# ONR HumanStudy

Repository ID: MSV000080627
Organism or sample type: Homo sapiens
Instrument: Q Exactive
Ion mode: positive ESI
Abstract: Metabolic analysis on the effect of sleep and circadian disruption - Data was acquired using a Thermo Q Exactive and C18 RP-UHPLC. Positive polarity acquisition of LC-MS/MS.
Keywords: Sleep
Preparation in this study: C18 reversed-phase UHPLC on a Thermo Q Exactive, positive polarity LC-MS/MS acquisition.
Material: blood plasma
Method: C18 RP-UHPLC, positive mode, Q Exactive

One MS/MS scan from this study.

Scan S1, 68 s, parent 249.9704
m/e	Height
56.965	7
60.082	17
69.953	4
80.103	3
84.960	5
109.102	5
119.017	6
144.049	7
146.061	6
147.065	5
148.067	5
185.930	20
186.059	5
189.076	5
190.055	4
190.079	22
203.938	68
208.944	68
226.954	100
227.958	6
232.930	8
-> Reads as inorganic or metal-containing ion. This scan alone may not settle the call. Estimated probability 0.78.
